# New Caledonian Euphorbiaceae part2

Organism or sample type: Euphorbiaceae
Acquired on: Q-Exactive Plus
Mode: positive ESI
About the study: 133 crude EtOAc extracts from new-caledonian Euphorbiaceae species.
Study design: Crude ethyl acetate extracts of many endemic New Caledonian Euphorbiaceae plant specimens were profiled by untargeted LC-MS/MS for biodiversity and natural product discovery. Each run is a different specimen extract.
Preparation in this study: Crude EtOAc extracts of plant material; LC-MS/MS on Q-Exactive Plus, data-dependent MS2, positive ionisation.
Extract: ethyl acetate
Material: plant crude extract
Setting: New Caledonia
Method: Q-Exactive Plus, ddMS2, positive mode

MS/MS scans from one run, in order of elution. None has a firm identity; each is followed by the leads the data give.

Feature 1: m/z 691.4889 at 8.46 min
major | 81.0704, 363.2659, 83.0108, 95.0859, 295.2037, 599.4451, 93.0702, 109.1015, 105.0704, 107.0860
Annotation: Fragments with one fitting formula: 109.1015 C8H13+, 107.0860 C8H11+, 105.0704 C8H9+, 95.0859 C7H11+, 93.0702 C7H9+, 81.0704 C6H9+. No formula scored well. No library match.

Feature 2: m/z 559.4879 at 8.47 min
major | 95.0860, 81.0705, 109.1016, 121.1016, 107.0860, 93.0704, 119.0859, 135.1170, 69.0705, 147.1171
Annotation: Fragments with one fitting formula: 119.0859 C9H11+, 109.1016 C8H13+, 107.0860 C8H11+, 95.0860 C7H11+, 93.0704 C7H9+, 81.0705 C6H9+. No formula scored well. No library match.

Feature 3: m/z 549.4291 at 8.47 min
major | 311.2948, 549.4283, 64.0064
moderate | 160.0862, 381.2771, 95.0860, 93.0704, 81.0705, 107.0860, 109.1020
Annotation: Fragments with one fitting formula: 107.0860 C8H11+, 95.0860 C7H11+, 93.0704 C7H9+, 81.0705 C6H9+. No formula scored well. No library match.

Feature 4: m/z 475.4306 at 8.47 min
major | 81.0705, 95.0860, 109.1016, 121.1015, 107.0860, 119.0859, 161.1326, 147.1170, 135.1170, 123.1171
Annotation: Fragments with one fitting formula: 161.1326 C12H17+, 123.1171 C9H15+, 119.0859 C9H11+, 109.1016 C8H13+, 107.0860 C8H11+, 95.0860 C7H11+, 81.0705 C6H9+. No formula scored well. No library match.

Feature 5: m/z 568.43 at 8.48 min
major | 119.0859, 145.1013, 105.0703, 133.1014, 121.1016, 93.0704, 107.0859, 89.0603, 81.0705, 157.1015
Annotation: Fragments with one fitting formula: 157.1015 C12H13+, 145.1013 C11H13+, 119.0859 C9H11+, 107.0859 C8H11+, 105.0703 C8H9+, 93.0704 C7H9+, 89.0603 C4H9O2+, 81.0705 C6H9+. No formula scored well. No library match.

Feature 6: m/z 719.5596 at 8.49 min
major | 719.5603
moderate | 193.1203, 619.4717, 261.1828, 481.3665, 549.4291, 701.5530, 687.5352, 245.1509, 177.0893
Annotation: No formula scored well. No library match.

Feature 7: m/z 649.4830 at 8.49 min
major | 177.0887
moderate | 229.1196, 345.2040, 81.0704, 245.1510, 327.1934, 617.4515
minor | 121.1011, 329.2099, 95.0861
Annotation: Fragments with one fitting formula: 81.0704 C6H9+. No formula scored well. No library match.

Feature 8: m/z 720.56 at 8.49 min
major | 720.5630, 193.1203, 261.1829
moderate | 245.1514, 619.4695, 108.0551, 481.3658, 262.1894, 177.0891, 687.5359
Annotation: No formula scored well. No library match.
